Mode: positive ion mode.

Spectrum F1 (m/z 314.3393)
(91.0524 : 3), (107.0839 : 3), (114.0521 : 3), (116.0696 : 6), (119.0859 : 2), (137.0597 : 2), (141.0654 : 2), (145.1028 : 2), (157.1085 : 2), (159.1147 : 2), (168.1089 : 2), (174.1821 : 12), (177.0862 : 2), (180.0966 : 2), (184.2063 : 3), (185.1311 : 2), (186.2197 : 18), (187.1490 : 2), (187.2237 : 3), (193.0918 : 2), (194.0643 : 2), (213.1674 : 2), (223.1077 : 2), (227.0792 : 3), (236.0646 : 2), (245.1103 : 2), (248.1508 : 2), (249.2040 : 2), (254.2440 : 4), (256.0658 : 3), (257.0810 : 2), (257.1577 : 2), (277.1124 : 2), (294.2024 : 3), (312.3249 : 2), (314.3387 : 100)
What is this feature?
Ion formula probably C20H44NO+. Observed at 440 s.

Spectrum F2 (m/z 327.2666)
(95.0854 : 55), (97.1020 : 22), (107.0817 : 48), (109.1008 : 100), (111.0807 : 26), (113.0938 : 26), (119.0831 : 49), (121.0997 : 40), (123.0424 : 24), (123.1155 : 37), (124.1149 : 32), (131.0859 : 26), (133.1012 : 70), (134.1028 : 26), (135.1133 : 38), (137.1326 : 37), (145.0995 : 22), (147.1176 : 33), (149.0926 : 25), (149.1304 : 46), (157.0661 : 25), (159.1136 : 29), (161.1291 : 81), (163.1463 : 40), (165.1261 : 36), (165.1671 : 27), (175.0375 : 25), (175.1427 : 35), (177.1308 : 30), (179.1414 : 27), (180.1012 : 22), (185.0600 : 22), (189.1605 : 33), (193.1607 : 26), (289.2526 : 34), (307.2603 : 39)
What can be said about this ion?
Precursor loses HF to 307.2603. By mass alone: 137.1326 C10H17+, 133.1012 C10H13+, 123.1155 C9H15+, 111.0807 C7H11O+, 109.1008 C8H13+, 95.0854 C7H11+. Observed at 454 s.

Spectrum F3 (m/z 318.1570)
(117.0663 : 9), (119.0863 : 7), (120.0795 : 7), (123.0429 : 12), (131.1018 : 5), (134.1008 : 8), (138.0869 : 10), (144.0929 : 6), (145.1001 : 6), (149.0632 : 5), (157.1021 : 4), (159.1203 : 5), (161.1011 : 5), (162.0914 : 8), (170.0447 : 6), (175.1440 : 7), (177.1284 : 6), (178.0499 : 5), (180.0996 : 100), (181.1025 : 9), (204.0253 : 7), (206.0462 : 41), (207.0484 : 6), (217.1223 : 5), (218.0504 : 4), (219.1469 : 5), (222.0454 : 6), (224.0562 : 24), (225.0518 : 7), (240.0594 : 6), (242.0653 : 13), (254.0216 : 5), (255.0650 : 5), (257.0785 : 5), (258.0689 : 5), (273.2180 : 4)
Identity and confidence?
By mass alone: 145.1001 C11H13+, 120.0795 C8H10N+. Observed at 451 s.

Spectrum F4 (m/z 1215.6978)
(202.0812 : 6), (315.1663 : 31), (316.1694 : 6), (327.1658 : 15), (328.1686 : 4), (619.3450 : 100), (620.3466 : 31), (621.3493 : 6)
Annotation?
Ion formula probably C66H96N8NaO12+. Some main peaks are unassigned, so the spectrum may be mixed. Observed at 451 s.

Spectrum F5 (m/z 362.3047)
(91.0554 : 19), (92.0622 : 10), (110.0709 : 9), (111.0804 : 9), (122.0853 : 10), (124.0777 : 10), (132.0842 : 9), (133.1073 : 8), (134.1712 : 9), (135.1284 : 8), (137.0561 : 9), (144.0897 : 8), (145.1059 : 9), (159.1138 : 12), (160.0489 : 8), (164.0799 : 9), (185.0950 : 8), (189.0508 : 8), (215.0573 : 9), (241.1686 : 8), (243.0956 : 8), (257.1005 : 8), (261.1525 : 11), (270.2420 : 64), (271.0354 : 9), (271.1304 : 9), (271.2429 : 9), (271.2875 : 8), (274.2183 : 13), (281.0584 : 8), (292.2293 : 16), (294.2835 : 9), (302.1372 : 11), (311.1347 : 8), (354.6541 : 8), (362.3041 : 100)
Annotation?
Composition C23H40NO2+; not identified further. A better scan would help confirm this. Observed at 428 s.

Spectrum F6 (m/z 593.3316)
(136.1112 : 21) = C9H14N+, (137.1149 : 5), (166.0837 : 4), (180.1006 : 100) = C10H14NO2+, (181.1037 : 12), (259.1790 : 19) = C16H23N2O+, (299.1749 : 35) = C18H23N2O2+, (300.1780 : 14), (301.1537 : 10) = C17H21N2O3+, (303.1688 : 18) = C17H23N2O3+, (345.1773 : 8) = C19H25N2O4+, (347.1568 : 19) = C18H23N2O5+, (348.1613 : 5), (424.2602 : 5) = C30H34NO+ (C3H11N3O5 lost), (425.2614 : 3), (426.2715 : 6) = C25H36N3O3+ (C8H9NO3 lost), (468.2473 : 6), (470.2633 : 13)
Best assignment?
[M+H]+ of C33H44N4O6; best candidate, uncertain: Urobilinogen, CCC1=C(C)C(Cc2[nH]c(Cc3[nH]c(CC4NC(=O)C(C)=C4CC)c(C)c3CCC(=O)O)c(CCC(=O)O)c2C)NC1=O. Likely class: Tetrapyrroles and derivatives. Confidence 0.56. Observed at 437 s.
Chance of each structure for C33H44N4O6 [M+H]+: Urobilinogen, CCC1=C(C)C(Cc2[nH]c(Cc3[nH]c(CC4NC(=O)C(C)=C4CC)c(C)c3CCC(=O)O)c(CCC(=O)O)c2C)NC1=O 0.56; CCC1=C(C)C(Cc2[nH]c(Cc3[nH]c(CC4NC(=O)C(CC)=C4C)c(C)c3CCC(=O)O)c(CCC(=O)O)c2C)NC1=O 0.05; not listed 0.39

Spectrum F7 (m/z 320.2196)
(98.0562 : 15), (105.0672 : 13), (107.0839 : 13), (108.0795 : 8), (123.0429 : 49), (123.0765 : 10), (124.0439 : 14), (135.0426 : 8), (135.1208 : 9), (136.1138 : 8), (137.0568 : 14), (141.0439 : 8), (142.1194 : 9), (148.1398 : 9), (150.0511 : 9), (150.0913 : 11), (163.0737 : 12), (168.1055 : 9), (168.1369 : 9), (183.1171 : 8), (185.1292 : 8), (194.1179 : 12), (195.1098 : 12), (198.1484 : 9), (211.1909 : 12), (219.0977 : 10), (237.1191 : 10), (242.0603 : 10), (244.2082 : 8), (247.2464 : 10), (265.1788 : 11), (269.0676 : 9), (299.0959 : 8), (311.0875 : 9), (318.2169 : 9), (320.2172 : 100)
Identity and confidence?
Ion formula probably C19H30NO3+. Observed at 441 s.

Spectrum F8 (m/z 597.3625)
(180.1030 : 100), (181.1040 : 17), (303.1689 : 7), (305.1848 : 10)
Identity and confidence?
Composition C33H49N4O6+; not identified further. Observed at 447 s.

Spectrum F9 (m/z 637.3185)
(107.0795 : 4), (126.0898 : 3), (168.0949 : 4), (180.1017 : 27) = C10H14NO2+, (181.1045 : 9), (217.1175 : 3), (315.1679 : 6) = C18H23N2O3+, (329.2038 : 3), (334.2038 : 4), (335.1961 : 4), (345.0530 : 4), (345.1425 : 100) = C18H21N2O5+, (346.1428 : 21), (347.1504 : 4), (348.1482 : 4), (536.2170 : 3)
Which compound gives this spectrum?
Ion formula probably C34H45N4O8+. Confidence 0.64. Observed at 441 s.

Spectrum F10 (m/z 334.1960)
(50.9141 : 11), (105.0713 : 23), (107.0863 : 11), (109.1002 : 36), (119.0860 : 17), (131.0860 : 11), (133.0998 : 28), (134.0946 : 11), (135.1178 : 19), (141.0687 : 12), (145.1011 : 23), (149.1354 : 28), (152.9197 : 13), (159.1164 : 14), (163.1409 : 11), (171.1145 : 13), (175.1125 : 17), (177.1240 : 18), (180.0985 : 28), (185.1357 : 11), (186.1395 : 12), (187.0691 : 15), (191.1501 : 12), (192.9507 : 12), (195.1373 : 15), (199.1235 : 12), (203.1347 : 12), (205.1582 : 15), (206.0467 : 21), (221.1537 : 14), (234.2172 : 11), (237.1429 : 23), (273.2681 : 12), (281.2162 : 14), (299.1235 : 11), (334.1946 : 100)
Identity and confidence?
Composition C17H29NNaO4+; not identified further. Another ion of the same compound would help confirm this. Observed at 443 s.

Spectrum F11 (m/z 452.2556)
(108.0792 : 3), (121.1005 : 4), (126.0886 : 4), (130.0654 : 9), (131.0834 : 3), (132.0832 : 10), (134.0942 : 4), (145.0987 : 4), (148.0786 : 3), (151.1490 : 4), (160.0750 : 100) = C10H10NO+, (161.0786 : 11), (161.1314 : 4), (168.1018 : 13) = C9H14NO2+, (180.1013 : 15) = C10H14NO2+, (193.0946 : 3), (199.1453 : 4), (211.1123 : 3), (221.1543 : 3), (253.1918 : 4) = C19H25+ (C7H9N3O4 lost), (289.1992 : 3), (293.1816 : 5)
What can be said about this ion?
Ion formula probably C26H34N3O4+. Confidence 0.81. Observed at 433 s.

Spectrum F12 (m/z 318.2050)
(115.0624 : 11), (117.0699 : 12) = C9H9+, (119.0844 : 17) = C9H11+ (C10H17NO3 lost), (123.0434 : 100) = C7H7O2+ (C12H21NO lost), (131.0490 : 20) = C9H7O+ (C10H21NO2 lost), (133.1007 : 9) = C10H13+ (C9H15NO3 lost), (135.1187 : 11), (137.0614 : 14), (145.0615 : 11), (146.0673 : 9), (147.0829 : 9), (149.0618 : 18), (155.0823 : 9), (157.0639 : 13) = C11H9O+ (C8H19NO2 lost), (159.0472 : 9), (159.0790 : 21) = C11H11O+ (C8H17NO2 lost), (161.1310 : 15) = C12H17+ (C7H11NO3 lost), (162.1126 : 12), (171.1125 : 9), (175.0742 : 14) = C11H11O2+ (C8H17NO lost), (175.1092 : 8), (177.0962 : 10), (181.0314 : 9), (183.0816 : 12), (189.1240 : 18), (200.1182 : 9), (201.0950 : 9), (203.1359 : 8), (207.1101 : 8), (208.1695 : 12) = C13H22NO+ (C6H6O2 lost), (209.0932 : 8), (239.1080 : 9), (248.1696 : 9), (257.1576 : 11), (315.3452 : 9), (318.2064 : 33) = C19H28NO3+ (precursor)
Best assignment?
Ion formula probably C19H28NO3+. Confidence 0.81. Observed at 436 s.

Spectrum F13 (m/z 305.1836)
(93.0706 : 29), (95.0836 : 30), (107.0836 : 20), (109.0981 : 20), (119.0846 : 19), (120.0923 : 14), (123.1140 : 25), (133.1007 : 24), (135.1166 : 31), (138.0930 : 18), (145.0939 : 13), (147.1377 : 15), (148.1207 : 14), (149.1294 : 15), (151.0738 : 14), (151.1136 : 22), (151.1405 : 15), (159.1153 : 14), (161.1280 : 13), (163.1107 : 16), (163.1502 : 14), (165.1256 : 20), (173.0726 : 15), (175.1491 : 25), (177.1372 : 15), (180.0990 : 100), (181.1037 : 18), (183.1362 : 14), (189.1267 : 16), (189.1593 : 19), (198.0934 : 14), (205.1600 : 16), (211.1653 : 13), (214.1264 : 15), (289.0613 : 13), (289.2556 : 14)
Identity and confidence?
By mass alone: 159.1153 C12H15+, 147.1377 C8H19O2+, 135.1166 C10H15+, 133.1007 C10H13+, 119.0846 C9H11+. Observed at 455 s.

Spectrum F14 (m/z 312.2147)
(91.1143 : 8), (93.0706 : 8), (95.0860 : 20) = C7H11+, (107.0475 : 14) = C7H7O+, (109.1035 : 14), (112.0856 : 8), (114.0552 : 64) = C5H8NO2+ (C12H22O2 lost), (115.0595 : 12), (116.0691 : 100) = C5H10NO2+ (C12H20O2 lost), (117.0728 : 13), (119.0859 : 8) = C9H11+ (C8H19NO4 lost), (133.0928 : 10), (135.1175 : 12), (137.0601 : 14), (137.1319 : 12) = C10H17+ (C7H13NO4 lost), (140.0709 : 18), (145.1143 : 10), (151.1452 : 11), (156.1752 : 10), (159.0798 : 11) = C11H11O+ (C6H19NO3 lost), (159.1099 : 11), (161.0606 : 8), (163.1332 : 9), (170.1560 : 8), (172.0879 : 8), (172.1695 : 16) = C10H22NO+ (C7H8O3 lost), (174.0413 : 9), (174.1839 : 45) = C10H24NO+ (C7H6O3 lost), (186.2182 : 48), (218.1190 : 8), (248.1953 : 10), (257.0782 : 9), (268.1131 : 8), (269.1575 : 9), (294.2008 : 35), (295.2039 : 12)
What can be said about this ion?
Likely formula C17H29NO4 ([M+H]+, ion C17H30NO4+). Confidence 0.77. Observed at 441 s.

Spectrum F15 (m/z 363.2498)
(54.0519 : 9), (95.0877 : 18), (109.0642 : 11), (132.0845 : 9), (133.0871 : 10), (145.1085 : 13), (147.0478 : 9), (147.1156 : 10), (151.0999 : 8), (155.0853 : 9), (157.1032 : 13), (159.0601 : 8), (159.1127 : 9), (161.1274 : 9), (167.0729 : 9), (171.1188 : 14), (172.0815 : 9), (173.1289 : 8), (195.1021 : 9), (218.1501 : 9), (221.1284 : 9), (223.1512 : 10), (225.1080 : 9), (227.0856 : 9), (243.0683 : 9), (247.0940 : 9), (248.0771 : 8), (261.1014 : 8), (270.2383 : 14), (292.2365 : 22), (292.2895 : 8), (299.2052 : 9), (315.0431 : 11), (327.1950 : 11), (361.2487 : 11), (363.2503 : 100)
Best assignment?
Ion formula probably C22H35O4+. Observed at 434 s.

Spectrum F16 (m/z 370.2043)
(91.0523 : 14), (97.0082 : 18), (105.0714 : 33) = C5H13S+, (107.0863 : 12), (119.0842 : 17) = C9H11+, (120.0514 : 12), (121.0990 : 17), (125.0406 : 11) = C7H9S+, (132.0115 : 100) = C4H6NO2S+, (133.1031 : 21) = C7H17S+, (134.0072 : 11), (137.1330 : 11), (145.1005 : 19) = C11H13+, (146.0268 : 27) = C5H8NO2S+, (147.1187 : 21) = C8H19S+, (153.0754 : 11), (157.0966 : 11), (159.1167 : 19) = C12H15+, (160.0405 : 12) = C6H10NO2S+, (161.0939 : 13) = C11H13O+, (161.1309 : 17) = C12H17+, (163.1511 : 16), (169.1021 : 12), (180.0992 : 14), (183.1154 : 11) = C14H15+ (C5H17NO4S lost), (187.1501 : 14) = C11H23S+ (C8H9NO4 lost), (189.1630 : 19) = C14H21+ (C5H11NO4S lost), (192.0377 : 15), (206.1892 : 20) = C14H24N+ (C5H8O4S lost), (221.1295 : 24) = C17H17+ (C2H15NO4S lost), (264.1733 : 35) = C19H22N+ (H10O4S lost), (310.1824 : 70) = C17H28NO2S+ (C2H4O2 lost), (311.1862 : 16), (324.1977 : 40) = C18H30NO2S+ (CH2O2 lost), (337.2511 : 17), (370.2036 : 39) = C19H32NO4S+ (precursor)
What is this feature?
Ion formula probably C19H32NO4S+. A better scan would help confirm this. Confidence 0.76. Observed at 429 s.

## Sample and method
Source: Homo sapiens
Mass spectrometer: maXis
Study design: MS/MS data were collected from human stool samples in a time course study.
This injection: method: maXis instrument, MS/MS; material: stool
Title: Human Stool Study from Human Stool
